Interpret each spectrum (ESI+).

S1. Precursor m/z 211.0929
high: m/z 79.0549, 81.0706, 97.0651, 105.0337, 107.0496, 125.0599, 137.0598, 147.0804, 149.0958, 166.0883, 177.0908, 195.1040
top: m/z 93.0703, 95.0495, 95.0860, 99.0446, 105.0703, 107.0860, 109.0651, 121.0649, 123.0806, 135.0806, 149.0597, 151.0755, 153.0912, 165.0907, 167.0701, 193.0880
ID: Tentative composition C9H16NaO4+. This spectrum alone may not be enough to confirm it. Confidence 0.73. RT = 92 s

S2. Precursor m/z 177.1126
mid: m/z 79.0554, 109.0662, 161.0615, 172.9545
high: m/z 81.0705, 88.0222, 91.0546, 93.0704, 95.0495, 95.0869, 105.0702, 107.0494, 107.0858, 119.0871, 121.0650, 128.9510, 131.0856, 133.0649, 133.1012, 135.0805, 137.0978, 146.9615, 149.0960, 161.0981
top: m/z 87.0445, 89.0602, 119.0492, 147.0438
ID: Fragments: 105.0702 C8H9+, 91.0546 C7H7+, 89.0602 C4H9O2+, 87.0445 C4H7O2+. Tentative composition C8H17O4+. Some main peaks are unassigned, so the spectrum may be mixed. RT = 93 s

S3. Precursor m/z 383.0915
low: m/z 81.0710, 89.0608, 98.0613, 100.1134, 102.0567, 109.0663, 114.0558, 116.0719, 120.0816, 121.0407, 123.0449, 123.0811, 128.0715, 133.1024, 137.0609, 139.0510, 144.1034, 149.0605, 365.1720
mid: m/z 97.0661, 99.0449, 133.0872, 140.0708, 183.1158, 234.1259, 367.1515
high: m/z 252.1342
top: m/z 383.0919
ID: Low-mass fragments fit 123.0449 C7H7O2+, 120.0816 C8H10N+, 99.0449 C5H7O2+. Formula: undetermined. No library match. RT = 94 s

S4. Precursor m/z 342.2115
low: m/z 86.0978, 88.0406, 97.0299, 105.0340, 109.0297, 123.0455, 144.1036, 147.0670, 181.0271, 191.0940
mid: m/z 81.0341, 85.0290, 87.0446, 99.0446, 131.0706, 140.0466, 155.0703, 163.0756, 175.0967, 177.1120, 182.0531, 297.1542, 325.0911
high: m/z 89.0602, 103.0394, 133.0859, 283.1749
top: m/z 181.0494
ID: Precursor loses C2H7N to 297.1542. Tentative composition C14H32NO8+. Confidence 0.67. RT = 95 s

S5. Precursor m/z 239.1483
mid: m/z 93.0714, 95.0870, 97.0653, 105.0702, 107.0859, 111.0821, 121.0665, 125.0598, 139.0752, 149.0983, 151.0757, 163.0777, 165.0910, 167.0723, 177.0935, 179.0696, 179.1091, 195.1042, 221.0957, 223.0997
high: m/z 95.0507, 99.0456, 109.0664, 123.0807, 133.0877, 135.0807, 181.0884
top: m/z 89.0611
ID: Tentative composition C10H23O6+. A better scan would help confirm this. Some main peaks are unassigned, so the spectrum may be mixed. RT = 95 s

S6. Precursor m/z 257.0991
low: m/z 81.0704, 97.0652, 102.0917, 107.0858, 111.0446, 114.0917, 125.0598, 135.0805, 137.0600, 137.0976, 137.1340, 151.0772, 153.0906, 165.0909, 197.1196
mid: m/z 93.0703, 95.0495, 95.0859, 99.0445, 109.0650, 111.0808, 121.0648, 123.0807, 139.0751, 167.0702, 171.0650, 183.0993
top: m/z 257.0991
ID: Precursor loses C2H2O3 to 183.0993. Low-mass fragments fit 99.0445 C5H7O2+, 95.0859 C7H11+, 95.0495 C6H7O+. Formula: undetermined. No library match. RT = 97 s

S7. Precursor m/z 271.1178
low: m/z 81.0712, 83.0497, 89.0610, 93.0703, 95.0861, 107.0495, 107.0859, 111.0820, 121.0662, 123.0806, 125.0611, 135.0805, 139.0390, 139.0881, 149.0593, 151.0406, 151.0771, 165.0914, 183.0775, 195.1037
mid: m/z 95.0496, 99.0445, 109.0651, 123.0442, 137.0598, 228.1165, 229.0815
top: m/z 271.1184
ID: Precursor loses C6H10O4 to 125.0611, C6H10O5 to 109.0651, C6H8O6 to 95.0861. Low-mass fragments fit 109.0651 C7H9O+, 99.0445 C5H7O2+, 95.0496 C6H7O+. Formula: undetermined. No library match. RT = 97 s

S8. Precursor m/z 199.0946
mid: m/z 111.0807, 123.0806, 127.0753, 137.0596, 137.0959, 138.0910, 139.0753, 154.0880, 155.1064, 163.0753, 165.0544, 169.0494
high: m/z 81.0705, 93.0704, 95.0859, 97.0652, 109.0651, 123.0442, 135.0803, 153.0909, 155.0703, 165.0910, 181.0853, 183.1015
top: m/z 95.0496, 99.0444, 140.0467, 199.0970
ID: Precursor loses H2O to 181.0853, CO2 to 155.1064. Formula: undetermined. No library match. RT = 97 s

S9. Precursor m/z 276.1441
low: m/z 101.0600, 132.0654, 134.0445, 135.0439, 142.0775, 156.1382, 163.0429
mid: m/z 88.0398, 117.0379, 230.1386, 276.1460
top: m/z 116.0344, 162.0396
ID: Fragment formulas: 162.0396 C5H8NO5+, 116.0344 C4H6NO3+. Tentative composition C12H22NO6+. Confidence 0.69. RT = 98 s

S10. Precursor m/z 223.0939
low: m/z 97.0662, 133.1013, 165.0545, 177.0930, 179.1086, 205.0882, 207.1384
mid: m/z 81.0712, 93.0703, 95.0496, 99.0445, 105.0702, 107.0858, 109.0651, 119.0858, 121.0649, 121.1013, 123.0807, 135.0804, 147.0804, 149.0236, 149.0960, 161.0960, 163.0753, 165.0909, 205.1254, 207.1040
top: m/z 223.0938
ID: C10H16NaO4+; most likely C10H16O4 as [M+Na]+. No structure assigned. A better scan would help confirm this. Confidence 0.82. RT = 99 s

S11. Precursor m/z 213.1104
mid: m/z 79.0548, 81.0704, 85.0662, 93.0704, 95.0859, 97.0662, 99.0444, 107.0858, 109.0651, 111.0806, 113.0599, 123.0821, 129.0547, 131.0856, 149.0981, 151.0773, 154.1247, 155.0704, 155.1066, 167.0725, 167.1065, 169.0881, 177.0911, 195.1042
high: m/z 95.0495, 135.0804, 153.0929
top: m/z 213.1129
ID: Precursor loses CH2O2 to 167.1065. Low-mass fragments fit 113.0599 C6H9O2+, 111.0806 C7H11O+. Formula: undetermined. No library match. RT = 100 s

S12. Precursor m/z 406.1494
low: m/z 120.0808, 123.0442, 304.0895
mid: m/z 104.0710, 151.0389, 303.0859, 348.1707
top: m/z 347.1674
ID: Tentative composition C20H24NO8+. Some main peaks are unassigned, so the spectrum may be mixed. RT = 101 s

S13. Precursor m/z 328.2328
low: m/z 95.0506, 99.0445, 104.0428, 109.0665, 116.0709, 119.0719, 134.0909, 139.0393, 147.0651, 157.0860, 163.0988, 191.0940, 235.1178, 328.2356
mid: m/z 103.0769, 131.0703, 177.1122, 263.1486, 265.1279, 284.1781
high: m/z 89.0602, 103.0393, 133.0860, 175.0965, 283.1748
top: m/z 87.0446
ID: Precursor loses C2H7N to 283.1748. C14H34NO7+; most likely C14H30O7 as [M+NH4]+. No structure assigned. Confidence 0.77. RT = 102 s.
Candidates for C14H30O7 [M+NH4]+, with the chance of each: CCOCCOCCOCCOCCOCCOCCO, p=0.30 | 2-[2-[2-[2-(2,2-diethoxyethoxy)ethoxy]ethoxy]ethoxy]ethanol, CCOC(COCCOCCOCCOCCO)OCC, p=0.03 | other, p=0.67

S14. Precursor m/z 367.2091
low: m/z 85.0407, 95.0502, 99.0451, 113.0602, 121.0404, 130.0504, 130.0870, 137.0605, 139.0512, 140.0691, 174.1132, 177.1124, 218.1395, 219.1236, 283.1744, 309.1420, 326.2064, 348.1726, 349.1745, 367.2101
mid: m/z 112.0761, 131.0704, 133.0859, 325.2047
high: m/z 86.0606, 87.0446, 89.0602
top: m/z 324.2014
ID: Low-mass fragments fit 89.0602 C4H9O2+, 87.0446 C4H7O2+, 86.0606 C4H8NO+. Commonly read as 89.0602 (polyethylene glycol unit), though other structures fit. Formula: undetermined. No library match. RT = 103 s

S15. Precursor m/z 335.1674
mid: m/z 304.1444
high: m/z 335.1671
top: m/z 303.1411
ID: Precursor loses CH4O to 303.1411. Tentative composition C13H28NaO8+. Another ion of the same compound would help confirm this. Confidence 0.63. RT = 103 s

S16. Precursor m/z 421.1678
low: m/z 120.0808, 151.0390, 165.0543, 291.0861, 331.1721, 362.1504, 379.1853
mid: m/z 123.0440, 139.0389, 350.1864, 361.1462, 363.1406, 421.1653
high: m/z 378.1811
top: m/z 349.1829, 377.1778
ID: Precursor loses CO2 to 377.1778, C2H4O2 to 361.1462. C16H30NaO11+; most likely C16H30O11 as [M+Na]+. No structure assigned. Confidence 0.87. RT = 104 s

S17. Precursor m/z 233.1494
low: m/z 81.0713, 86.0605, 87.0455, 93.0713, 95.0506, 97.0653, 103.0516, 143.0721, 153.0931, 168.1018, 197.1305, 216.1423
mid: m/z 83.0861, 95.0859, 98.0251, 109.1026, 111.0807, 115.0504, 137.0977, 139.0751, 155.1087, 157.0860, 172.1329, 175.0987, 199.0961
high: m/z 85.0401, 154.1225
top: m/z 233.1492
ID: C10H21N2O4+; most likely C10H20N2O4 as [M+H]+. No structure assigned. Confidence 0.79. RT = 104 s

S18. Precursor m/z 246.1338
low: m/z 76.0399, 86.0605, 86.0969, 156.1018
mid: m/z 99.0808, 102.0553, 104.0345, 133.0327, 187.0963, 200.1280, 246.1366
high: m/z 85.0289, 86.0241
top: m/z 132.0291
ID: Precursor loses CH2O2 to 200.1280. C11H20NO5+; most likely C11H19NO5 as [M+H]+. No structure assigned. Confidence 0.84. RT = 105 s.
Candidates for C11H19NO5 [M+H]+, with the chance of each: CCCCCC(=O)CC(NCC(=O)O)C(=O)O (in silico), p=0.12 | other, p=0.88

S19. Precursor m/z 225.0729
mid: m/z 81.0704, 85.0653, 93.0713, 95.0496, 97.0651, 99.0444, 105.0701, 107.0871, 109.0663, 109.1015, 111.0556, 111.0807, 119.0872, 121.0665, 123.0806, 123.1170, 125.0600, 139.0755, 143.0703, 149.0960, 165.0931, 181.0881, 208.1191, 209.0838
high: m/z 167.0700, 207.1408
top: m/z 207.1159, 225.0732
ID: C9H14NaO5+; most likely C9H14O5 as [M+Na]+. No structure assigned. RT = 105 s

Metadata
Organism: Homo sapiens
Acquired on: Q Exactive
Study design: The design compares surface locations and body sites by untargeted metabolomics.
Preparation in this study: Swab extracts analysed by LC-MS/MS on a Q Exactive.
Material: skin swab
Area: right
Project: MS Human habitat Group 3
